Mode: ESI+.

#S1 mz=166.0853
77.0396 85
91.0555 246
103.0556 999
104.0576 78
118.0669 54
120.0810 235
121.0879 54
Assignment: Best ion formula, uncertain: C9H12NO2+. A better scan would help confirm this. Elutes at 1.0 min.

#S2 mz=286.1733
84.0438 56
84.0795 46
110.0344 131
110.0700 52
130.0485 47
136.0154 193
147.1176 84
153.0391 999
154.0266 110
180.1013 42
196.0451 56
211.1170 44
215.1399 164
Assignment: Small ions: 84.0438 C4H6NO+. Elutes at 1.0 min.

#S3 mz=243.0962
82.0325 72
84.0636 54
84.0838 161
86.0625 51
86.0968 57 <C5H12N+>
89.9434 63
99.0413 90
109.0415 85
110.0216 278
110.0697 104
111.0142 55
112.0629 63
120.0801 57 <C8H10N+>
127.0214 55
127.0505 999 <C5H7N2O2+>
128.0566 64
131.0724 52
168.9570 51
Assignment: Likely formula C10H14N2O5 ([M+H]+, ion C10H15N2O5+). Elutes at 1.1 min.
Chance of each structure for C10H14N2O5 [M+H]+: Thymidine, Cc1cn(C2CC(O)C(CO)O2)c(=O)[nH]c1=O 23%; Cc1cn(C2OC(CO)C2CO)c(=O)[nH]c1=O 7%; Cc1cn(CC2OCC(CO)O2)c(=O)[nH]c1=O 6%; Cc1cn(C2OCC(CO)C2O)c(=O)[nH]c1=O 4%; Cc1cn(C2COC(CO)OC2)c(=O)[nH]c1=O 3%; something else 57%

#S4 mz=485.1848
117.0535 61
127.0499 999 <C5H7N2O2+>
128.0588 106
134.0438 42 <C4H8NO4+>
156.0783 42
175.1173 50
189.1247 59
215.1378 51 <C10H19N2O3+>
220.1192 42
222.1151 54
223.1075 50 <C11H15N2O3+>
226.1273 45
228.1403 57
230.1313 44
242.1027 42 <C11H16NO5+>
244.1258 185
244.1565 44
262.9522 48
Assignment: Best ion formula, uncertain: C20H29N4O10+. A better scan would help confirm this. Elutes at 1.3 min.

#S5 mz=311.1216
84.0461 362
84.0820 87
91.0524 188
95.0483 183 <C6H7O+>
95.0648 85
103.0546 96 <C8H7+>
110.0725 151
116.0715 66
119.0489 545 <C8H7O+>
120.0815 191 <C8H10N+ phenylalanine immonium>
123.0454 662
130.0496 66 <C5H8NO3+>
136.0755 999 <C8H10NO+ tyrosine immonium>
137.0677 107
147.0453 262
165.0512 90 <C4H9N2O5+>
202.0842 109
203.0961 73
Assignment: Likely Glutamyltyrosine, NC(CCC(=O)NC(Cc1ccc(O)cc1)C(=O)O)C(=O)O (C14H18N2O6, [M+H]+). Likely class: Carboxylic acids and derivatives. Elutes at 1.3 min.
Chance of each structure for C14H18N2O6 [M+H]+: Glutamyltyrosine, NC(CCC(=O)NC(Cc1ccc(O)cc1)C(=O)O)C(=O)O 89%; something else 11%

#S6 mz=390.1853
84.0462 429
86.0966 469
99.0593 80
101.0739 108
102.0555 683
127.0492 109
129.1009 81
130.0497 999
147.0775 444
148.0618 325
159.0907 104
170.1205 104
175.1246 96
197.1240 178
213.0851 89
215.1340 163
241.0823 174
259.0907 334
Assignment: Small ions: 159.0907 C10H11N2+, 130.0497 C5H8NO3+, 102.0555 C4H8NO2+, 86.0966 C5H12N+. Often a marker: 86.0966 (leucine or isoleucine immonium); isomers are possible. Elutes at 1.4 min.

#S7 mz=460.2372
86.0959 86 <C5H12N+>
102.0533 90
129.1031 105 <C6H13N2O+>
147.0791 242 <C8H9N3+•>
157.1344 89 <C8H17N2O+>
185.1328 94 <C14H17+>
186.0917 123 <C12H12NO+>
187.1038 95
200.1393 96 <C9H18N3O2+>
201.1259 157 <C12H15N3+•>
215.0986 106 <C4H15N4O6+>
217.0753 92 <C15H9N2+>
242.0995 999
244.1261 138 <C5H18N5O6+>
258.1095 181
259.1014 107
260.1576 131
276.1163 125 <C5H18N5O8+>
Assignment: Best ion formula, uncertain: C19H34N5O8+. The call may need more than this one scan. Elutes at 1.4 min.

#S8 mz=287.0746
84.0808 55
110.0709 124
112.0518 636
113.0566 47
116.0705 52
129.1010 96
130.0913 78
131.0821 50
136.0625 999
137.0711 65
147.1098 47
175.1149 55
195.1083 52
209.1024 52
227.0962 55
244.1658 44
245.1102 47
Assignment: Small ions: 137.0711 C7H9N2O+, 116.0705 C5H10NO2+, 110.0709 C5H8N3+, 84.0808 C5H10N+. Elutes at 1.8 min.

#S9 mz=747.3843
129.1006 48
130.0898 45
147.1126 45 <C6H15N2O2+>
185.1676 64
213.1599 114 <C11H21N2O2+>
226.1146 50 <C5H16N5O5+>
262.1378 205
274.1012 150
300.1870 43 <C9H26N5O6+>
339.1987 39 <C11H27N6O6+>
389.1326 99
391.1689 41
448.1976 208
449.2107 40
518.2360 58 <C22H36N3O11+>
535.2386 209 <C24H39O13+>
536.2303 62
747.3847 999 <C31H55N8O13+ precursor>
Assignment: Likely formula C31H54N8O13 ([M+H]+, ion C31H55N8O13+). A better scan would help confirm this. Elutes at 1.8 min.
Chance of each structure for C31H54N8O13 [M+H]+: CC(C)CC(NC(=O)C(N)C(C)C)C(=O)NC(CO)C(=O)NCC(=O)NC(CCC(=O)O)C(=O)NC(CC(=O)O)C(=O)NC(CCCCN)C(=O)O 28%; CCC(C)C(NC(=O)C(N)C(C)C)C(=O)NC(CO)C(=O)NCC(=O)NC(CCC(=O)O)C(=O)NC(CC(=O)O)C(=O)NC(CCCCN)C(=O)O (in silico) 6%; CC(C)CC(NC(=O)C(N)C(C)C)C(=O)NC(CO)C(=O)NC(C)C(=O)NC(CC(=O)O)C(=O)NC(CC(=O)O)C(=O)NC(CCCCN)C(=O)O 3%; something else 63%

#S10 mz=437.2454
110.0733 367
120.0826 93
136.0722 154 <C3H10N3O3+>
138.0647 204
156.0761 999 <C6H10N3O2+>
157.0746 66
157.1257 51
159.0822 126
165.0510 62
166.0604 71 <C7H8N3O2+>
177.0996 132
191.1127 57 <C6H15N4O3+>
212.1106 65
235.1212 274 <C13H17NO3+•>
244.0873 56
253.1288 164 <C11H17N4O3+>
254.1314 80
275.1464 53 <C9H19N6O4+>
Assignment: Best ion formula, uncertain: C20H33N6O5+. A better scan would help confirm this. Elutes at 1.8 min.

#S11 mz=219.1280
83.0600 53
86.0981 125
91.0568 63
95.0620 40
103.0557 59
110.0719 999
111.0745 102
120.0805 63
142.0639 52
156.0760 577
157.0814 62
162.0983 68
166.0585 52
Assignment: Small ions: 83.0600 C4H7N2+. Elutes at 1.9 min.

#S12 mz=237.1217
79.0502 54
84.0847 50
93.0389 46
103.0535 270 <C8H7+>
104.0615 125 <C8H8+•>
107.0312 50
110.0688 131
120.0805 999 <C8H10N+>
121.0859 91
144.0846 57
146.0980 44
156.1082 44
160.9063 52
193.0712 47
Assignment: Likely formula C12H16N2O3 ([M+H]+, ion C12H17N2O3+). Likely class: Carboxylic acids and derivatives. A better scan would help confirm this. Elutes at 2.0 min.

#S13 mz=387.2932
84.0464 200
84.0821 999
86.0978 229
102.0550 173 <C4H8NO2+>
110.0725 107
112.0780 87
114.0536 101
129.1395 151 <C7H17N2+>
138.1253 214
141.0636 149
156.0782 163
159.0753 448 <C6H11N2O3+>
175.1478 162 <C13H19+>
183.1490 653 <C10H19N2O+>
184.1506 111
197.1268 84
228.2052 222
274.2116 294 <C13H28N3O3+>
Assignment: Best ion formula, uncertain: C19H39N4O4+. A better scan would help confirm this. Elutes at 2.0 min.

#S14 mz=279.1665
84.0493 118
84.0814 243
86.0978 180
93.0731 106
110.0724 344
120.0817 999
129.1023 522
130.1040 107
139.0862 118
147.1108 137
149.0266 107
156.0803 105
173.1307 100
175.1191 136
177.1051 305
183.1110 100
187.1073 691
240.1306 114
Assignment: Small ions: 129.1023 C6H13N2O+, 84.0814 C5H10N+. Often a marker: 84.0814 (lysine or pipecolate immonium); isomers are possible. Elutes at 2.1 min.

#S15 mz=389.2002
84.0461 436
84.0821 643
86.0978 682
102.0558 640 <C4H8NO2+>
114.0539 138
124.0383 248 <C6H6NO2+>
129.0654 225 <C5H9N2O2+>
130.0491 148 <C5H8NO3+>
132.1015 174 <C6H14NO2+>
138.1279 275 <C9H16N+>
141.0663 713 <C6H9N2O2+>
143.1196 166
159.0766 999 <C6H11N2O3+>
160.0751 210 <C10H10NO+>
183.1484 366 <C10H19N2O+>
187.0664 281
228.2039 198
274.2104 135
Assignment: Best ion formula, uncertain: C16H29N4O7+. Elutes at 2.1 min.

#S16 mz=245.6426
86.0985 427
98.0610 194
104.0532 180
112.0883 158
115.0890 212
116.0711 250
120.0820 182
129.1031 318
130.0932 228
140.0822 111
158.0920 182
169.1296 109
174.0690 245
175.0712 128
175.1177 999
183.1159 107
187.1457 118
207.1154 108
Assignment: Not annotated. Elutes at 2.1 min.

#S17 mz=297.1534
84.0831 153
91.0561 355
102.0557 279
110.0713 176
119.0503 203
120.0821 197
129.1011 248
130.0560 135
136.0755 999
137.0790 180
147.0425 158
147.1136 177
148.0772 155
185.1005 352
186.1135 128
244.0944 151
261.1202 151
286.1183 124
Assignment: Small ions: 102.0557 C4H8NO2+. Elutes at 2.1 min.

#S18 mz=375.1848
84.0455 594
84.0828 211
86.0979 427
98.0256 307
102.0562 465
110.0723 199
129.1024 267 <C6H13N2O+>
132.1017 264 <C6H14NO2+>
136.0402 999 <C7H6NO2+>
139.0493 576 <C6H7N2O2+>
153.0660 233 <C7H9N2O2+>
157.0611 543 <C6H9N2O3+>
169.0585 208
171.0722 206
181.0609 763 <C8H9N2O3+>
185.0560 235 <C7H9N2O4+>
197.1272 240 <C10H17N2O2+>
209.0571 270
Assignment: Likely formula C15H26N4O7 ([M+H]+, ion C15H27N4O7+). A better scan would help confirm this. Elutes at 2.1 min.

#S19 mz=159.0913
89.0389 229 <C7H5+ loss of C3H6N2>
90.0454 167 <C7H6+•>
91.0357 69
103.0545 306 <C8H7+ loss of C2H4N2>
113.0401 63
114.0417 59
115.0544 727 <C9H7+ loss of CH4N2>
116.0502 170 <C8H6N+ loss of C2H5N>
117.0577 999 <C8H7N+•>
118.0635 120
128.0500 106 <C9H6N+ loss of CH5N>
130.0648 781 <C9H8N+ loss of CH3N>
131.0774 290
132.0772 97
134.0589 90
140.0514 95
141.0547 152
146.0599 106
Assignment: Likely formula C10H10N2 ([M+H]+, ion C10H11N2+). Likely class: Indoles and derivatives. Elutes at 2.1 min.
Chance of each structure for C10H10N2 [M+H]+: 1,2,3,4-tetrahydropyrrolo[2,3-b]indole, c1ccc2c3c([nH]c2c1)NCC3 39%; 3-(aziridin-2-yl)-1H-indole, c1ccc2c(C3CN3)c[nH]c2c1 10%; 2-(1H-indol-3-yl)ethanimine, N=CCc1c[nH]c2ccccc12 6%; something else 45%

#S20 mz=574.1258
97.0280 103 <C5H5O2+>
136.0615 999 <C5H6N5+>
137.0635 42
146.0594 46
169.0959 43
185.0925 45 <C8H13N2O3+>
187.1066 115
188.0672 117
205.0929 43 <C6H13N4O4+>
227.0632 84
Assignment: Best ion formula, uncertain: C19H25N7O12P+. Elutes at 2.2 min.

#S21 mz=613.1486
97.0302 187
136.0613 999
150.0783 145
152.0556 440
185.1296 72
188.0713 180 <C11H10NO2+>
215.1339 92
217.1184 74
229.1245 89
232.0804 108
244.1331 114
249.1003 105
257.0862 88
280.1341 78
348.0706 643
349.0729 205
610.2770 79
613.1501 82 <C20H26N10O11P+ precursor>
Assignment: Tentatively Nc1nc2c(ncn2C2OC(CO)C(O)C2OP(=O)(O)OCC2OC(n3cnc4c(N)ncnc43)C(O)C2O)c(=O)[nH]1 or a related isomer (C20H25N10O11P, [M+H]+). Likely class: Purine nucleotides. Elutes at 2.3 min.
Chance of each structure for C20H25N10O11P [M+H]+: Nc1nc2c(ncn2C2OC(COP(=O)(O)OC3C(CO)OC(n4cnc5c(N)ncnc54)C3O)C(O)C2O)c(=O)[nH]1 20%; Nc1nc2c(ncn2C2OC(CO)C(OP(=O)(O)OCC3OC(n4cnc5c(N)ncnc54)C(O)C3O)C2O)c(=O)[nH]1 18%; Nc1nc2c(ncn2C2OC(CO)C(O)C2OP(=O)(O)OCC2OC(n3cnc4c(N)ncnc43)C(O)C2O)c(=O)[nH]1 15%; Nc1ncc2ncn(C3OC(COP(=O)(O)OC4C(O)C(CO)OC4n4cnc5c(=O)[nH]c(N)nc54)C(O)C3O)c2n1 4%; something else 43%

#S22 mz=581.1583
81.0339 145 <C5H5O+>
110.0718 75 <C5H8N3+>
128.1050 64
129.1030 84 <C6H13N2O+>
136.0620 630 <C5H6N5+>
152.0580 999
153.0576 110
156.0763 120 <C6H10N3O2+>
157.0823 61
175.1210 91
185.0910 59
188.0704 125
216.0862 502
217.0959 142
230.1519 161
231.1037 80
249.1190 82
436.1786 59
Assignment: Tentatively Nc1nc2c(ncn2C2CC(O)C(COP(=O)(O)OC3CC(n4cnc5c(N)ncnc54)OC3CO)O2)c(=O)[nH]1 or a related isomer (C20H25N10O9P, [M+H]+). Likely class: Purine nucleotides. Elutes at 2.3 min.
Chance of each structure for C20H25N10O9P [M+H]+: Nc1nc2c(ncn2C2CC(O)C(COP(=O)(O)OC3CC(n4cnc5c(N)ncnc54)OC3CO)O2)c(=O)[nH]1 34%; Nc1nc2c(ncn2C2CC(OP(=O)(O)OCC3OC(n4cnc5c(N)ncnc54)CC3O)C(CO)O2)c(=O)[nH]1 7%; Nc1ncc2ncn(C3CC(OP(=O)(O)OCC4OC(n5cnc6c(=O)[nH]c(N)nc65)CC4O)C(CO)O3)c2n1 7%; Nc1nc2c(ncn2C2CC(O)C(COP(=O)(O)OCC3OC(n4cnc5c(N)ncnc54)CC3O)O2)c(=O)[nH]1 5%; Nc1nc2c(ncn2C2OC(CO)CC2OP(=O)(O)OCC2OC(n3cnc4c(N)ncnc43)CC2O)c(=O)[nH]1 5%; something else 42%

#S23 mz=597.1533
97.0296 300
136.0623 999 <C5H6N5+>
137.0642 96
152.0566 415 <C5H6N5O+>
153.0475 43
250.0937 73
268.1024 133
330.0475 55
348.0672 142
462.0968 93
Assignment: Tentatively Nc1ncnc2c1ncn2C1OC(COP(=O)(O)OC2C(CO)OC(n3cnc4c(N)ncnc43)C2O)C(O)C1O or a related isomer (C20H25N10O10P, [M+H]+). Likely class: Purine nucleotides. Elutes at 2.3 min.
Chance of each structure for C20H25N10O10P [M+H]+: Nc1ncnc2c1ncn2C1OC(COP(=O)(O)OC2C(CO)OC(n3cnc4c(N)ncnc43)C2O)C(O)C1O 32%; Nc1ncnc2c1ncn2C1OC(COP(=O)(O)OC2C(O)C(CO)OC2n2cnc3c(N)ncnc32)C(O)C1O 10%; Nc1ncnc2c1ncn2C1OC(COP(=O)(O)OCC2OC(n3cnc4c(N)ncnc43)C(O)C2O)C(O)C1O 4%; COC1OC(n2cnc3c(N)ncnc32)C(O)C1OP(=O)(O)OCC1OC(n2cnc3c(N)ncnc32)C(O)C1O 4%; something else 50%

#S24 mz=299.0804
84.0834 48
86.0989 47
110.0716 75 <C5H8N3+>
112.0897 50
127.0873 49 <C6H11N2O+>
129.1017 85
136.0622 999 <C7H8N2O+•>
137.0626 93
147.1153 54
152.0578 184 <C7H8N2O2+•>
156.0739 65
175.1183 88
187.1079 158
272.1733 49
Assignment: Best ion formula, uncertain: C11H15N4O4S+. The call may need more than this one scan. Elutes at 2.3 min.
Chance of each structure for C11H14N4O4S [M+H]+: 5'-Methylthioinosine, CSCC1OC(n2cnc3c(=O)[nH]cnc32)C(O)C1O 37%; CSC1OC(Cn2cnc3c(=O)[nH]cnc32)C(O)C1O 3%; something else 60%

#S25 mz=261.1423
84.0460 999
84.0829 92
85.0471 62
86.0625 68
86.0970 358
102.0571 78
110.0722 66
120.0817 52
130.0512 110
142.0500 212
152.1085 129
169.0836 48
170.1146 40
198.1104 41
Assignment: Composition C11H21N2O5+; not identified further. A better scan would help confirm this. Some main peaks are unassigned, so the spectrum may be mixed. Elutes at 2.3 min.

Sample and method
Sample origin: Mus musculus
Instrument: maXis 4G
Extract: methanol-water (7:3)
Material: jejunum
Treatment: vehicle
Data set: Bile acids gavage experiment
Tags: bile acids, mice
Accession: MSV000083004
